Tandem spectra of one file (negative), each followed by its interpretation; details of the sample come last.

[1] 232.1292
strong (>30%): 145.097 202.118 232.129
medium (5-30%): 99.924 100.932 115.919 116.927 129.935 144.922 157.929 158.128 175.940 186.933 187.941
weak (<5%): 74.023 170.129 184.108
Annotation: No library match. Tentative formulas, best first: C9H18N3O4- (score 0.29, explains 44%). Losses from the precursor: CH2O to 202.118. The spectrum may be mixed. Retention time: 10.0 min. CE 30.

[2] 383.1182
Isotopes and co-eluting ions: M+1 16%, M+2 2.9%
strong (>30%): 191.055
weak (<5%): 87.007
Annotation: Ion formula probably C14H23O12-. Retention time: 10.0 min. CE 30.
Annotated peaks: 191.055 C7H11O6-

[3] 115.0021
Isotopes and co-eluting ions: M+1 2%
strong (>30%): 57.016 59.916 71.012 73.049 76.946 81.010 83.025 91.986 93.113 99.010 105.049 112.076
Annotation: Ion formula C4H3O4-; adduct and structure open. A better scan would help confirm this. Much of the strong signal is not assigned to this ion. Retention time: 10.1 min. CE 30.

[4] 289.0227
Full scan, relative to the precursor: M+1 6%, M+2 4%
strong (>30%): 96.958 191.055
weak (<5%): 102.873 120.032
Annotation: Reads as inorganic or metal-containing ion. Retention time: 10.1 min. CE 30.

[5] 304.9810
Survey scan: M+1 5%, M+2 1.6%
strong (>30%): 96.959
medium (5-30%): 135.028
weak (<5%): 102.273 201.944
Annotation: Reads as inorganic or metal-containing ion. A better scan would help confirm this. Retention time: 10.1 min. CE 30.

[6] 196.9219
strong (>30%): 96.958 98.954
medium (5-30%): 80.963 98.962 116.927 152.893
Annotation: Reads as inorganic or metal-containing ion. Retention time: 10.1 min. CE 30.

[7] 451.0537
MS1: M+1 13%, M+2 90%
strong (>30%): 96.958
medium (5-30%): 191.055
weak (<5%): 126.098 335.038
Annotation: Reads as inorganic or metal-containing ion. Retention time: 10.1 min. CE 30.

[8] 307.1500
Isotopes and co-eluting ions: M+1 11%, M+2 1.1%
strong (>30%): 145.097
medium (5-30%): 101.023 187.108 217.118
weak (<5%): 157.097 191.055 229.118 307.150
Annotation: [M-H]- of C12H24N2O7, probably fructosyl-lysine, NC(CCCCNCC(=O)C(O)C(O)C(O)CO)C(=O)O. Class: Carboxylic acids and derivatives. Retention time: 10.1 min. CE 30.
Annotated peaks: 101.023 C4H5O3-; 145.097 C6H13N2O2- (*NCCCCC(N)C(=O)O); 187.108 C8H15N2O3- (*C(=O)CNCCCCC(N)C(=O)O); 217.118 C9H17N2O4- (*C(O)C(=O)CNCCCCC(N)C(=O)O); 307.150 C12H23N2O7- precursor
Possible structures for C12H24N2O7 [M-H]- (probability): fructosyl-lysine, NC(CCCCNCC(=O)C(O)C(O)C(O)CO)C(=O)O (0.85); something else (0.15)

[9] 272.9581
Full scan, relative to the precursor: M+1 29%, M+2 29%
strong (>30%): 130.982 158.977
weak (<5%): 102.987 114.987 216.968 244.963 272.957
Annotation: Reads as inorganic or metal-containing ion. Retention time: 10.1 min. CE 30.

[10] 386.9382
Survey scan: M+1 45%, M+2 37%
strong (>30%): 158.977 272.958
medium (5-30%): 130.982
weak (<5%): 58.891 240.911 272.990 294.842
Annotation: Reads as inorganic or metal-containing ion. Retention time: 10.1 min. CE 30.

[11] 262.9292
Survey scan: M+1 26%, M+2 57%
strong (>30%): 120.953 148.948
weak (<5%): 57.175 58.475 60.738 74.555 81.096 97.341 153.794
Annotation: Reads as inorganic or metal-containing ion. A better scan would help confirm this. Retention time: 10.1 min. CE 30.

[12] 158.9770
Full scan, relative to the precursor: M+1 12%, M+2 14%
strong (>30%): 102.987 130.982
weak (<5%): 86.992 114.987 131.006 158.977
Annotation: Reads as magnesium adduct ion (MgC3H3O6-). Retention time: 10.1 min. CE 30.

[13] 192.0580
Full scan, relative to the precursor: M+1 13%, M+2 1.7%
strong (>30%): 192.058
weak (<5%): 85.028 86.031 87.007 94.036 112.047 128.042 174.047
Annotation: Ion formula C7H11O6-; adduct and structure open. What was isolated is the M+1 isotope of that ion. Retention time: 10.3 min. CE 30.

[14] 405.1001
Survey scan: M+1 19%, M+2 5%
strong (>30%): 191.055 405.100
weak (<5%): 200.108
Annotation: Ion formula probably C14H22NaO12-. This ion alone may not settle the call. Retention time: 10.4 min. CE 30.
Annotated peaks: 191.055 C7H11O6-; 405.100 C14H22NaO12- precursor

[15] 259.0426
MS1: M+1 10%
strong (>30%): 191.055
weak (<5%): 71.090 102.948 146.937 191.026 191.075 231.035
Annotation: Tentatively Quinic acid, O=C(O)C1(O)CC(O)C(O)C(O)C1 (C7H12O6, [M-H+HCOONa]-). This ion alone may not settle the call. Retention time: 10.4 min. CE 30.
Annotated peaks: 191.055 C7H11O6- (CHNaO2 lost)

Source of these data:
Mass spectrometer: Thermo Q Exactive Plus Orbitrap
Study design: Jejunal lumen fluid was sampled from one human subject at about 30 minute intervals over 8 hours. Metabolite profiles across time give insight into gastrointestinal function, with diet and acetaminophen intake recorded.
Run details: method: HILIC, negative mode; run type: pooled QC; material: Jejunum
Title: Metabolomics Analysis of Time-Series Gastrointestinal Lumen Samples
